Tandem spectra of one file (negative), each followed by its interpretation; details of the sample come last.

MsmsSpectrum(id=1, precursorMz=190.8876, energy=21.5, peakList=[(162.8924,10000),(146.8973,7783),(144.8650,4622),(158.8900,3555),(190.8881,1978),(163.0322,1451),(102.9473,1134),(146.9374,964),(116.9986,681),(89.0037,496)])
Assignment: Likely inorganic or metal-containing ion. (p = 0.80) The spectrum may be mixed. RT = 28.0 min

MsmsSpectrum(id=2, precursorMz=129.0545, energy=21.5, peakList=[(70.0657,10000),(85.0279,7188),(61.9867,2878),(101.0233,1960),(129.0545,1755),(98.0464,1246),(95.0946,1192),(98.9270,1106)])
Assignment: No annotation. The spectrum may be mixed. RT = 28.0 min

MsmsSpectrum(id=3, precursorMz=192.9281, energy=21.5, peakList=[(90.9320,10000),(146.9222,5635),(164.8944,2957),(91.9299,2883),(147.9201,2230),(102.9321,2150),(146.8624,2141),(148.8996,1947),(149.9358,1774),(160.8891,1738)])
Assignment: Likely inorganic or metal-containing ion. (p = 0.80). RT = 28.0 min

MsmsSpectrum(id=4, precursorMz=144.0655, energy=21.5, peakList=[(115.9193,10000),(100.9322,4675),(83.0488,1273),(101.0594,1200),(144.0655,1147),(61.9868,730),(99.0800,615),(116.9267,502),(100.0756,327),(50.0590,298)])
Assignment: Likely inorganic or metal-containing ion. (p = 0.80). RT = 28.0 min

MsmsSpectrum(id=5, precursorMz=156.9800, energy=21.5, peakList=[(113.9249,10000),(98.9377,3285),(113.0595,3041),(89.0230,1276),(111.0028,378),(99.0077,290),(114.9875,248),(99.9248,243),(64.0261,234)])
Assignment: Likely inorganic or metal-containing ion. (p = 0.80) The spectrum may be mixed. RT = 28.0 min

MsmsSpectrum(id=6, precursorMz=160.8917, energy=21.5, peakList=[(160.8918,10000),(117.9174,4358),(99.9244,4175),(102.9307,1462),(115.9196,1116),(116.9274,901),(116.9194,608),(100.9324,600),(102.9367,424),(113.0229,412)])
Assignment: Likely inorganic or metal-containing ion. (p = 0.80) The spectrum may be mixed. RT = 28.0 min

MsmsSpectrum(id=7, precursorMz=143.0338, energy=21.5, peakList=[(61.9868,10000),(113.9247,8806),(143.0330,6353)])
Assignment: Likely inorganic or metal-containing ion. A better scan would help confirm this. (p = 0.78) The spectrum may be mixed. RT = 28.0 min

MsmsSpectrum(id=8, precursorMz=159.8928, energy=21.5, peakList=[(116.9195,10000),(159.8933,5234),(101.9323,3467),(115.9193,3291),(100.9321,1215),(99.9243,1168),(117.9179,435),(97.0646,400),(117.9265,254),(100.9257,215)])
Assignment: Likely inorganic or metal-containing ion. (p = 0.80) The spectrum may be mixed. RT = 28.0 min

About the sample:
Species: Solanum lycopersicum
MS platform: Thermo Q Exactive Plus Orbitrap
Preparation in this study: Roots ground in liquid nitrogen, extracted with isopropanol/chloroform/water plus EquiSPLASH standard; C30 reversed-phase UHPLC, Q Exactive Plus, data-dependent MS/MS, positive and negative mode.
Strain: Moneymaker
Material: roots
Extract: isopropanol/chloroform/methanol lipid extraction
Method: C30 reversed phase, negative mode
Treatment: hypoxia (48 h waterlogging)
Data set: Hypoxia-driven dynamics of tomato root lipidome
